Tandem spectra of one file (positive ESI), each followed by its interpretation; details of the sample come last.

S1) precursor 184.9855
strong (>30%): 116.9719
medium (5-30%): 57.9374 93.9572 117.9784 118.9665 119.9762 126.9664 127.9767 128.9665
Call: Likely inorganic or metal-containing ion. Estimated probability 0.80. Retention 11.4 min.

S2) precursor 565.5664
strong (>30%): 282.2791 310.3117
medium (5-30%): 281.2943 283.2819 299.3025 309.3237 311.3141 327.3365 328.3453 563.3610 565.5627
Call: Fragment formulas: 310.3117 C20H40NO+, 282.2791 C18H36NO+. [M+H]+ of C36H72N2O2; probably N-[2-(hexadecanoylamino)ethyl]octadecanamide, CCCCCCCCCCCCCCCCCC(=O)NCCNC(=O)CCCCCCCCCCCCCCC or a near isomer. Likely class: Fatty Acyls. Estimated probability 0.73. Retention 9.3 min.
Ranked candidates for C36H72N2O2 [M+H]+: N-[2-(hexadecanoylamino)ethyl]octadecanamide, CCCCCCCCCCCCCCCCCC(=O)NCCNC(=O)CCCCCCCCCCCCCCC: 0.73 | something else: 0.27

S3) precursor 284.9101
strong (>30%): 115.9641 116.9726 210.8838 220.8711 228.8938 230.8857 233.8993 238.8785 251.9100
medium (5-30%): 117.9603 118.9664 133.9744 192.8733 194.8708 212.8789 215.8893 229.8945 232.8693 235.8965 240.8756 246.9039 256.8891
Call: Likely inorganic or metal-containing ion. Estimated probability 0.80. Retention 11.3 min.

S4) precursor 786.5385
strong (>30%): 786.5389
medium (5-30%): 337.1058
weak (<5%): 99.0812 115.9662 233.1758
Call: Best ion formula, uncertain: C44H78NNaO7P+. Another ion of the same compound would help confirm this. Estimated probability 0.80. Retention 9.6 min.

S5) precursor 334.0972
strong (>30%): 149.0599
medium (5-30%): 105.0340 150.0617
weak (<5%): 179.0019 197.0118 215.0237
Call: Unassigned. Retention 5.2 min.

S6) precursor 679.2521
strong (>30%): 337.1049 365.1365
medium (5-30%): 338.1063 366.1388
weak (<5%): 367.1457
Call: Tentative formulas, best first: C33H44O13P+ 0.14. Retention 6.0 min.

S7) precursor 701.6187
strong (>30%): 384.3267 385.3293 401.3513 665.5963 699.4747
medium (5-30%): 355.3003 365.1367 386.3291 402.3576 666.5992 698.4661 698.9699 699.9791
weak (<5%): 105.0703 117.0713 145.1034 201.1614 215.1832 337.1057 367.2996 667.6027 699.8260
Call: Losses from the precursor: 2 H2O to 665.5963. Peaks explained: 665.5963 C44H77N2O2+, 401.3513 C26H45N2O+, 384.3267 C26H42NO+. Best ion formula, uncertain: C44H81N2O4+. Likely class: Fatty Acyls. Estimated probability 0.67. Retention 9.0 min.
Ranked candidates for C44H80N2O4 [M+H]+: CCCCCCC(O)CCCCCCCCCCC(=O)NCc1cccc(CNC(=O)CCCCCCCCCCC(O)CCCCCC)c1: 0.28 | CCCCCCC(O)CCCCCCCCCCC(=O)NCc1ccc(CNC(=O)CCCCCCCCCCC(O)CCCCCC)cc1: 0.17 | CCCCCCCC(O)CCCCCCCCCC(=O)NCc1cccc(CNC(=O)CCCCCCCCCC(O)CCCCCCC)c1: 0.03 | something else: 0.52

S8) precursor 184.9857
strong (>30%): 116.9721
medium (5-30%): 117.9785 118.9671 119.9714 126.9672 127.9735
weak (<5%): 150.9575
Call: Likely inorganic or metal-containing ion. Estimated probability 0.80. Retention 10.9 min.

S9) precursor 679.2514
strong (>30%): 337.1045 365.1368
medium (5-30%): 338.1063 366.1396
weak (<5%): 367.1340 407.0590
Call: Tentative formulas, best first: C40H39O10+ 0.13. Retention 5.2 min.

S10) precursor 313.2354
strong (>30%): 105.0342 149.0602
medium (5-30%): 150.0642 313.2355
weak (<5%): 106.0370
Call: Tentative formulas, best first: C18H33O4+ 0.12. Retention 6.6 min.

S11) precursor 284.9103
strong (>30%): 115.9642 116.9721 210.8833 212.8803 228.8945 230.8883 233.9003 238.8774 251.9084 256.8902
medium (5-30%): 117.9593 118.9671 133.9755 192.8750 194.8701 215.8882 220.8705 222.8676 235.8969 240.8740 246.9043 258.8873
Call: Likely inorganic or metal-containing ion. Estimated probability 0.80. Retention 10.3 min.

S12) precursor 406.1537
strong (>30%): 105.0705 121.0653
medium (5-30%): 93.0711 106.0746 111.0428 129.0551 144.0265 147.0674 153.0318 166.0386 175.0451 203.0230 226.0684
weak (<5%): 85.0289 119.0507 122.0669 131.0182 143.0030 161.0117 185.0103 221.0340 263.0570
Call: By mass alone: 93.0711 C7H9+. Retention 5.3 min.

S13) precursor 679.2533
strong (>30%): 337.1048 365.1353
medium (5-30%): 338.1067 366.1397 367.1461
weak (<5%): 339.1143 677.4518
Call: Tentative formulas, best first: C40H39O10+ 0.12. Retention 7.8 min.

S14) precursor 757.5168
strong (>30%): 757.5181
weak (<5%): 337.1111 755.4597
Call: Best ion formula, uncertain: C42H75N2NaO6P+. Another ion of the same compound would help confirm this. Retention 9.4 min.

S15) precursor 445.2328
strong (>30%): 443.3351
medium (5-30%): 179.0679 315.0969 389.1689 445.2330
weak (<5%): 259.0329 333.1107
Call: Peaks explained: 389.1689 C16H31NaO7P+, 315.0969 C12H21NaO6P+, 179.0679 C8H12NaO3+. Best ion formula, uncertain: C20H39NaO7P+. Some main peaks are unassigned, so the spectrum may be mixed. Retention 7.5 min.

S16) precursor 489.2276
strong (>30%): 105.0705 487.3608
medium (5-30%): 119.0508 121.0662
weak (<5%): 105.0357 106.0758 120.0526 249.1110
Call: Best ion formula, uncertain: C30H33O6+. Another ion of the same compound would help confirm this. Some main peaks are unassigned, so the spectrum may be mixed. Retention 7.7 min.

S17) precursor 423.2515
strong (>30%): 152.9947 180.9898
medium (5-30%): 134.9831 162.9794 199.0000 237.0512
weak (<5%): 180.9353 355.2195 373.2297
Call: Tentatively dibutyl 2-dibutoxyphosphorylbutanedioate, CCCCOC(=O)CC(C(=O)OCCCC)P(=O)(OCCCC)OCCCC (C20H39O7P, [M+H]+). A better scan would help confirm this. Estimated probability 0.58. Retention 7.5 min.
Ranked candidates for C20H39O7P [M+H]+: dibutyl 2-dibutoxyphosphorylbutanedioate, CCCCOC(=O)CC(C(=O)OCCCC)P(=O)(OCCCC)OCCCC: 0.58 | something else: 0.42

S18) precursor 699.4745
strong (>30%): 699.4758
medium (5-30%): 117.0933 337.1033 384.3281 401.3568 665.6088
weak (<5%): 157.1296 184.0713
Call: A weak lead: PC 30:4, C38H68NO8P, [M+H]+. What was isolated is the M+1 isotope of that ion. Estimated probability 0.56. Retention 9.0 min.

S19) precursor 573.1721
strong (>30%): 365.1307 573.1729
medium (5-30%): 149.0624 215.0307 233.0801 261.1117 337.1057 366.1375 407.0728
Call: C30H30NaO10+; most likely C30H30O10 as [M+Na]+. No structure assigned. A better scan would help confirm this. Estimated probability 0.71. Retention 6.7 min.
Ranked candidates for C30H30O10 [M+Na]+: O=C(OCCOCCOC(=O)c1ccccc1C(=O)OCCOCCOC(=O)c1ccccc1)c1ccccc1 (in silico): 0.13 | something else: 0.87

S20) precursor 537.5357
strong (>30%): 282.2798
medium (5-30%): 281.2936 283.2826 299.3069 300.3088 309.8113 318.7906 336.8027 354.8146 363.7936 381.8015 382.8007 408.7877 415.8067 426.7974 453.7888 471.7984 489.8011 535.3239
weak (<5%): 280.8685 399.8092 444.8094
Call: Fragment formulas: 299.3069 C18H39N2O+, 282.2798 C18H36NO+, 281.2936 C18H37N2+. [M+H]+ of C34H68N2O2; a weak lead is N-[2-(hexadecanoylamino)ethyl]hexadecanamide, CCCCCCCCCCCCCCCC(=O)NCCNC(=O)CCCCCCCCCCCCCCC or something close to it. Likely class: Fatty Acyls. Estimated probability 0.65. Retention 11.3 min.
Ranked candidates for C34H68N2O2 [M+H]+: N-[2-(hexadecanoylamino)ethyl]hexadecanamide, CCCCCCCCCCCCCCCC(=O)NCCNC(=O)CCCCCCCCCCCCCCC: 0.65 | something else: 0.35

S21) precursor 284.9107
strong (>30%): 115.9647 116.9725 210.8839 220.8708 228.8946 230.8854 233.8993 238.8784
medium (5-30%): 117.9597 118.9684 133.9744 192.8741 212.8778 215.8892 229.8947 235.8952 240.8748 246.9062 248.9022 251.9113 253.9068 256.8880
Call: Likely inorganic or metal-containing ion. Estimated probability 0.80. Retention 10.8 min.

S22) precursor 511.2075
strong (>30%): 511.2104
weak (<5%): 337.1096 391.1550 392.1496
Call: C30H32NaO6+; most likely C30H32O6 as [M+Na]+. No structure assigned. Another ion of the same compound would help confirm this. Estimated probability 0.73. Retention 7.6 min.

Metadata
MS platform: maXis
Sample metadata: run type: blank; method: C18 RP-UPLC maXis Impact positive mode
